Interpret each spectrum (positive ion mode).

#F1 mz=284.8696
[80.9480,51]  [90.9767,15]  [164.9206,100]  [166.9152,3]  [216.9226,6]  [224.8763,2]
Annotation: Likely inorganic or metal-containing ion. Estimated probability 0.80.

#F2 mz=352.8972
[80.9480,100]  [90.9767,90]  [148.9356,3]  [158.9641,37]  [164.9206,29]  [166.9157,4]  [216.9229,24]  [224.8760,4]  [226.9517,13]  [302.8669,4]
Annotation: Likely inorganic or metal-containing ion. Estimated probability 0.80.

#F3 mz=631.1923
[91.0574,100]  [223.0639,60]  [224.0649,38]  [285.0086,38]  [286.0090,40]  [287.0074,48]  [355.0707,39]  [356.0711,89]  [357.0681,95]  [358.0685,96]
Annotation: Unassigned.

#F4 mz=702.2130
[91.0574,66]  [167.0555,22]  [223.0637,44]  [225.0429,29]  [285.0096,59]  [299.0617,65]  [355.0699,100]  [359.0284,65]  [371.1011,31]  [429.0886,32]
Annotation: Likely siloxane background ion. Estimated probability 0.95.

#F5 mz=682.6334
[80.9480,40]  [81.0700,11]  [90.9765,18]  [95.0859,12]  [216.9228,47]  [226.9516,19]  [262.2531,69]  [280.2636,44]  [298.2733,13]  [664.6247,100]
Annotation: Main product ions: 664.6247 C42H82NO4+, 280.2636 C18H34NO+, 262.2531 C18H32N+. Likely the lipid Cer 42:1;O4 (C42H83NO5, [M+H]+). Estimated probability 0.74.

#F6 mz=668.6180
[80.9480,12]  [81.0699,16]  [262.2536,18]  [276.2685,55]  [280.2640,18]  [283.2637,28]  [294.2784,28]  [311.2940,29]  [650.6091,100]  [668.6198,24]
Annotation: Fragment formulas: 650.6091 C41H80NO4+, 311.2940 C20H39O2+, 283.2637 C18H35O2+, 280.2640 C18H34NO+, 276.2685 C19H34N+, 262.2536 C18H32N+. Tentatively the lipid Cer 41:1;O4 (C41H81NO5, [M+H]+). Estimated probability 0.86.

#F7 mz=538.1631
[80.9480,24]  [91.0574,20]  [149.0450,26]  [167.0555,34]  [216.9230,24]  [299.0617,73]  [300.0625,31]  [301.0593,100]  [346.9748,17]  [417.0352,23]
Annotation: No confident match or formula.

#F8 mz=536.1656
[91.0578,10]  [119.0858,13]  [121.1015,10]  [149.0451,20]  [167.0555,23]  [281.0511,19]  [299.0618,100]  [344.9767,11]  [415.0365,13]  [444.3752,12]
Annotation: No confident match or formula.

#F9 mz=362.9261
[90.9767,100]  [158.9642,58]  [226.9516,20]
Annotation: Likely salt cluster ion: C5H5O10Na6+. Estimated probability 0.94.

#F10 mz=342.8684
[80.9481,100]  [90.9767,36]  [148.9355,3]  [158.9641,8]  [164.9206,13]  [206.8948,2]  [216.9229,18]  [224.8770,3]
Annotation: Likely inorganic or metal-containing ion. Estimated probability 0.80.

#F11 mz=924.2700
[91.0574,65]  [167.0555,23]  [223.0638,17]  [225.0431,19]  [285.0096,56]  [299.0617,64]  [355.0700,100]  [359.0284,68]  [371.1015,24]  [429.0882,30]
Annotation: Likely siloxane background ion. Estimated probability 0.95.

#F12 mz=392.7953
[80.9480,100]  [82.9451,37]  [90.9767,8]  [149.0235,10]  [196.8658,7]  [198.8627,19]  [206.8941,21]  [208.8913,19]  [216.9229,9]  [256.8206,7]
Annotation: Likely inorganic or metal-containing ion. Estimated probability 0.80.

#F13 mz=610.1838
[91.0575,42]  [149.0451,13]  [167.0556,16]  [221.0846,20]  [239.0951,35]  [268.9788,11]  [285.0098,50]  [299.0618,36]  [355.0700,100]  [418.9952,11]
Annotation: Likely siloxane background ion. Estimated probability 0.95.

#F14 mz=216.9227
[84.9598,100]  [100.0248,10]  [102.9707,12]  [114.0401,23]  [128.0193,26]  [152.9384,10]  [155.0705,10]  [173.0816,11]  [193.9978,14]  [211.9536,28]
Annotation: No confident match or formula.

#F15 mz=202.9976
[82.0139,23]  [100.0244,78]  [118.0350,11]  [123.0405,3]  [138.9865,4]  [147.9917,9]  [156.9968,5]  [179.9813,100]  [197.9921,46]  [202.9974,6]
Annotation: Likely magnesium adduct ion: MgC4H7N2O4S+. Estimated probability 0.50.

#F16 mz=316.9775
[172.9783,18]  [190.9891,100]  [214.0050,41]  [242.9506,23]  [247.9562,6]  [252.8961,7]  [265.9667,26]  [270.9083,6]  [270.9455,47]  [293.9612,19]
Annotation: Likely inorganic or metal-containing ion. Estimated probability 0.80.

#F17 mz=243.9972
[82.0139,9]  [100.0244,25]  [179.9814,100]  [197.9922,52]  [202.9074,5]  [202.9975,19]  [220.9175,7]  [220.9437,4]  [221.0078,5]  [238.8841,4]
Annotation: Neutral losses: CH2O2 to 197.9922, CH2O2 + H2O to 179.9814.

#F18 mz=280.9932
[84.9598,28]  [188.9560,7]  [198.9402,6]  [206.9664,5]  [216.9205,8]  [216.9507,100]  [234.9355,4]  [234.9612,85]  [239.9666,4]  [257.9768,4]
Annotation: Likely inorganic or metal-containing ion. Estimated probability 0.80.

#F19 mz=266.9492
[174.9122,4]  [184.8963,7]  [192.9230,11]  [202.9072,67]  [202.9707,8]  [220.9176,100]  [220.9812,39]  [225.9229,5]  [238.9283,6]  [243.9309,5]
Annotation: Likely inorganic or metal-containing ion. Estimated probability 0.80.

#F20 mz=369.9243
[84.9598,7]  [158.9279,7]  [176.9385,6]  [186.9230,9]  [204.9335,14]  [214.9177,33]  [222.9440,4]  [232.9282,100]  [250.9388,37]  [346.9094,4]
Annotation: Likely inorganic or metal-containing ion. Estimated probability 0.80.

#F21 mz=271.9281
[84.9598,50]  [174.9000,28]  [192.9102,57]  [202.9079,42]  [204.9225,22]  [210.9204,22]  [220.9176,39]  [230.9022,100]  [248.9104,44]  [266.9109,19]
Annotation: Likely inorganic or metal-containing ion. Estimated probability 0.80.

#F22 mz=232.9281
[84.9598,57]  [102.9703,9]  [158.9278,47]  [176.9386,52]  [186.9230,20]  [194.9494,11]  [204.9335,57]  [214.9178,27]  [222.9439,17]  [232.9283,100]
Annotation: Likely inorganic or metal-containing ion. Estimated probability 0.80.

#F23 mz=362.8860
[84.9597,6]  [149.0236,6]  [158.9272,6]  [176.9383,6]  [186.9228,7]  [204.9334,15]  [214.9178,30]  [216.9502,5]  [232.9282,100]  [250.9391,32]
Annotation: Likely inorganic or metal-containing ion. Estimated probability 0.80.

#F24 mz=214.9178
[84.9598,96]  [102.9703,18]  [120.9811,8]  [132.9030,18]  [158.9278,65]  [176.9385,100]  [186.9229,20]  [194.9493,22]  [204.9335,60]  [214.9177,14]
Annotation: Likely inorganic or metal-containing ion. Estimated probability 0.80.

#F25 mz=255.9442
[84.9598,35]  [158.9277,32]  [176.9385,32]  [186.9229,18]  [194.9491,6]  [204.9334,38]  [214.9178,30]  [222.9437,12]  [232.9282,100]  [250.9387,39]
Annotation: Likely inorganic or metal-containing ion. Estimated probability 0.80.

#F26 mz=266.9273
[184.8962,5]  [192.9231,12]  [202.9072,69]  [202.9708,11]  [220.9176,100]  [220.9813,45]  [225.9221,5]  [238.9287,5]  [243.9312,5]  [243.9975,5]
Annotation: Likely inorganic or metal-containing ion. Estimated probability 0.80.

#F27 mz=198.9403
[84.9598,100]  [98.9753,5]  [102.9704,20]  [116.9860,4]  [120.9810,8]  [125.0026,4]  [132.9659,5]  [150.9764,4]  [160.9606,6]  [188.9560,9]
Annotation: Likely inorganic or metal-containing ion. Estimated probability 0.80.

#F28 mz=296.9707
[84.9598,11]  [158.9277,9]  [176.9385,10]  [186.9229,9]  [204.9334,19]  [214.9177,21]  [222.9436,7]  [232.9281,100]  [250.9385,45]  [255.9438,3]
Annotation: Likely inorganic or metal-containing ion. Estimated probability 0.80.

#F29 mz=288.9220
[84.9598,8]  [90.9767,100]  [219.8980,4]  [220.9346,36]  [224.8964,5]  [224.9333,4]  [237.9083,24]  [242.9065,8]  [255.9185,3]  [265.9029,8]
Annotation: Likely inorganic or metal-containing ion. Estimated probability 0.80.

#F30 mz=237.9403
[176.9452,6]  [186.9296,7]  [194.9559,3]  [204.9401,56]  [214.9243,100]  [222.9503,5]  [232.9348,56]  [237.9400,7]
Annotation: Likely inorganic or metal-containing ion. Estimated probability 0.80.

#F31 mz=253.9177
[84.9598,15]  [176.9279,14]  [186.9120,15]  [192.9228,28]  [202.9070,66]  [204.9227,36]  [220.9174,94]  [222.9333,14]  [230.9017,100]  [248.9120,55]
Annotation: Likely inorganic or metal-containing ion. Estimated probability 0.80.

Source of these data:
MS platform: Q Exactive
Run type: blank
Method: positive mode, V/Ca/Mg infusion
Dataset: 06102022 QE pos-mode
Accession: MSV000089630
